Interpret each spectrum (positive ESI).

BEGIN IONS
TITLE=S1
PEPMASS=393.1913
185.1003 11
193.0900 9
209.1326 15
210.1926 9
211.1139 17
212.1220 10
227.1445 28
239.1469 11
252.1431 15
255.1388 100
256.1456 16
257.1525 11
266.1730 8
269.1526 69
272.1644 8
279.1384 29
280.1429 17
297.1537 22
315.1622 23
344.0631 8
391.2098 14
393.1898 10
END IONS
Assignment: Ion formula probably C21H29O7+. Eluted at 240 s.
Fragment ions: 209.1326 C16H17+ | 255.1388 C17H19O2+ | 256.1456 C17H20O2+• | 257.1525 C17H21O2+ | 269.1526 C18H21O2+ | 279.1384 C19H19O2+ | 393.1898 C21H29O7+ (precursor)

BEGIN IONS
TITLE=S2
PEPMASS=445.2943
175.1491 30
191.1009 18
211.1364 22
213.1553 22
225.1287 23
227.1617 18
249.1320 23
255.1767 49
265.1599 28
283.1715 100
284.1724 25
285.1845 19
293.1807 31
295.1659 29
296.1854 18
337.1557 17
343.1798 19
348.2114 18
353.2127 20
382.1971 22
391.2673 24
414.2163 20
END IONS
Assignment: The ion is C27H41O5+. This scan alone may not settle the call. Some main peaks are unassigned, so the spectrum may be mixed. Eluted at 241 s.

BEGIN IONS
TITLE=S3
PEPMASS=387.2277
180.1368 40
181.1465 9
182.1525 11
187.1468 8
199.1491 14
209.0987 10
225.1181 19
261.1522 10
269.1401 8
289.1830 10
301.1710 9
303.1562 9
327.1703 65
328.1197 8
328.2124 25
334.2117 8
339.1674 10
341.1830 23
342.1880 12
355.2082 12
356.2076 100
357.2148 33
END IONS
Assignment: C22H31N2O4+; most likely C22H30N2O4 as [M+H]+. No structure assigned. Eluted at 242 s.

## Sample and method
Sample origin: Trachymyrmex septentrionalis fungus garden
MS platform: maXis
Study design: Fungus garden samples from the ant Trachymyrmex septentrionalis were collected at several sites and extracted for untargeted LC-MS/MS. The data serve as a test set for the Network Annotation Propagation tool, with no experimental comparison.
Extract: dichloromethane/methanol
Material: fungus garden
Method: C18 reversed phase, ESI, maXis Q-TOF
Project: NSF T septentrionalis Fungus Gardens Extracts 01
